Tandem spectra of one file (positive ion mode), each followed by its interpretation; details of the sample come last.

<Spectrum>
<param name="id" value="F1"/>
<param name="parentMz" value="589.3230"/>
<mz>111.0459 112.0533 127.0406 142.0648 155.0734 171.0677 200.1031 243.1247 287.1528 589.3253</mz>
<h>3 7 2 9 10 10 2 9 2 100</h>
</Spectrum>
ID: Low-mass fragments fit 171.0677 C9H7N4+, 127.0406 C6H7O3+. No formula scored well. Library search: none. tR 6.1 min.

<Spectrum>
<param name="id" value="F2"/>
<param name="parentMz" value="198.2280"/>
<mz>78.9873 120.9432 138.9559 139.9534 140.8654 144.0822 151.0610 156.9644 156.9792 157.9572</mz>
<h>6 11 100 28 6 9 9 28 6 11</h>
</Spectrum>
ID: Reads as inorganic or metal-containing ion. tR 7.0 min.

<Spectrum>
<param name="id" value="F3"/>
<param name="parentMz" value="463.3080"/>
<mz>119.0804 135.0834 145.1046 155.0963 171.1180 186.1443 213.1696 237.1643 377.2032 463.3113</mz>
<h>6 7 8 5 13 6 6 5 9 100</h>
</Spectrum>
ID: Low-mass fragments fit 171.1180 C13H15+. No formula scored well. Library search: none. tR 6.9 min.

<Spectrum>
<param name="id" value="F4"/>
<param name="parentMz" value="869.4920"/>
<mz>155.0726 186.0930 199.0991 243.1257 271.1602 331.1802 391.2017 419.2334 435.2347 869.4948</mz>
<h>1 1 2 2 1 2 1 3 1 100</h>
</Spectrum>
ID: No formula scored well. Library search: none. tR 7.9 min.

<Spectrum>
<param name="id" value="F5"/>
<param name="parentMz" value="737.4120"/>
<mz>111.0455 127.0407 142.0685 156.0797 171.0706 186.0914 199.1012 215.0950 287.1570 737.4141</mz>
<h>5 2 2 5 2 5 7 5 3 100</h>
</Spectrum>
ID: Low-mass fragments fit 111.0455 C6H7O2+. No formula scored well. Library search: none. tR 8.3 min.

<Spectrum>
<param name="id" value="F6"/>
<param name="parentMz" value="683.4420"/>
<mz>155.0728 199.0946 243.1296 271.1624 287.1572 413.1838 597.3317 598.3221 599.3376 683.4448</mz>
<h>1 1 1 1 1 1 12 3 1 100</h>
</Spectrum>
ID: [M+H]+ of C37H62O11, probably Dereplicator Identification - 26-deoxylaidlomycin, CCC(=O)OC(C(C)C(=O)O)C(C)C1OC2(CCC(C)(C3CCC(C)(C4OC(C5OC(C)(O)C(C)CC5C)CC4C)O3)O2)CC(O)C1C. tR 6.5 min.
Fragment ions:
- 683.4448 precursor
- 597.3317 C31H49O11+
- 413.1838 C20H29O9+
Candidates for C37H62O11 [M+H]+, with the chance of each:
- Dereplicator Identification - 26-deoxylaidlomycin, CCC(=O)OC(C(C)C(=O)O)C(C)C1OC2(CCC(C)(C3CCC(C)(C4OC(C5OC(C)(O)C(C)CC5C)CC4C)O3)O2)CC(O)C1C (0.71)
- something else (0.29)

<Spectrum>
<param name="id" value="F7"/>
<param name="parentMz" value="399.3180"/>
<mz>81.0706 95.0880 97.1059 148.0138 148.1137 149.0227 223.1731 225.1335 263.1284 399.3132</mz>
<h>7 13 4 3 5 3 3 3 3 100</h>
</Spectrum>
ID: Low-mass fragments fit 148.1137 C10H14N+, 81.0706 C6H9+. No formula scored well. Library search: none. tR 8.4 min.

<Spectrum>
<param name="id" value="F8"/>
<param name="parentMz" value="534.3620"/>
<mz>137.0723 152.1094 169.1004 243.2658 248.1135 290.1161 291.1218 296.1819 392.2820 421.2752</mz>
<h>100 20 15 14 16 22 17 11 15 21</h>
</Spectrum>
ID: Best ion formula, uncertain: C34H48NO4+. A better scan would help confirm this. tR 5.0 min.

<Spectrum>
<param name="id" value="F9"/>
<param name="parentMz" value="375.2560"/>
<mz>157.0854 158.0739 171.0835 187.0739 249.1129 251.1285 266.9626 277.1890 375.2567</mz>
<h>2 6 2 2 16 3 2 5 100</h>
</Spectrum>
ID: Best ion formula, uncertain: C23H35O4+. tR 7.0 min.
Fragment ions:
- 375.2567 precursor
- 251.1285 C14H19O4+
- 249.1129 C14H17O4+
- 158.0739 C11H10O+•

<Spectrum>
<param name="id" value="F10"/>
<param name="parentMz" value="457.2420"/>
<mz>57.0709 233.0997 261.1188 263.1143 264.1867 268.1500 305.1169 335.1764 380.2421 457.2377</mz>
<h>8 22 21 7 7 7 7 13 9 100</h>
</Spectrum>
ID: Low-mass fragments fit 57.0709 C4H9+. No formula scored well. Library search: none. tR 6.3 min.

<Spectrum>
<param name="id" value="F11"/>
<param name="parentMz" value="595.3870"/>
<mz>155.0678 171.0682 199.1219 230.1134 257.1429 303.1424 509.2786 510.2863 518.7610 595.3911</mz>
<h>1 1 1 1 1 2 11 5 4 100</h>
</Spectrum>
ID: Best ion formula, uncertain: C33H55O9+. A better scan would help confirm this. tR 6.6 min.
Fragment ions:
- 595.3911 precursor
- 510.2863 C27H42O9+•
- 509.2786 C27H41O9+

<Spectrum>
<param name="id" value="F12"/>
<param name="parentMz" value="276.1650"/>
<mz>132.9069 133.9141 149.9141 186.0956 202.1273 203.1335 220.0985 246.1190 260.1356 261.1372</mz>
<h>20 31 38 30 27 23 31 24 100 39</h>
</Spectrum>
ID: No formula scored well. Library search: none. tR 4.9 min.

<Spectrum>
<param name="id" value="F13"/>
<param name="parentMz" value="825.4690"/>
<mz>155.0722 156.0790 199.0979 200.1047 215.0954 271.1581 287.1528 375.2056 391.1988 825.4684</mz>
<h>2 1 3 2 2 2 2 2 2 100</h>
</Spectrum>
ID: No formula scored well. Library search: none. tR 8.1 min.

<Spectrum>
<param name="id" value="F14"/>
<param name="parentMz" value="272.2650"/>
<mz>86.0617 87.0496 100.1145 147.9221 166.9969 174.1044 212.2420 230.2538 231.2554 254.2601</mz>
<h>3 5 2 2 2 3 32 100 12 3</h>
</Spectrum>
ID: Mass differences fit C2H2O to 230.2538, C2H4O2 to 212.2420. No formula scored well. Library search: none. tR 5.6 min.

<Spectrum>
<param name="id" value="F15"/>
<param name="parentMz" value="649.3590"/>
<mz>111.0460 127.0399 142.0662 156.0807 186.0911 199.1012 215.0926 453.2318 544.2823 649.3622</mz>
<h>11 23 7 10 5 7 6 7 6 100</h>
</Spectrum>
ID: Low-mass fragments fit 142.0662 C10H8N+, 127.0399 C6H7O3+. No formula scored well. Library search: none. tR 8.4 min.

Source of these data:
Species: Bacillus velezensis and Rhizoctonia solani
MS platform: Xevo G2 Q-Tof
Preparation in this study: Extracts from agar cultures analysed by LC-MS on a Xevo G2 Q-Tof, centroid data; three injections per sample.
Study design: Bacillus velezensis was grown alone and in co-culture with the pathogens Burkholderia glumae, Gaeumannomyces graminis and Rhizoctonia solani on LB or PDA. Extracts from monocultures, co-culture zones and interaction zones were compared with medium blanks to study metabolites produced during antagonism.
Treatment: co-culture with R. solani
Setting: co-culture zone, B. velezensis side
Dataset: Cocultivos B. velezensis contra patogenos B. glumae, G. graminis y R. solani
Keywords: coculture
Repository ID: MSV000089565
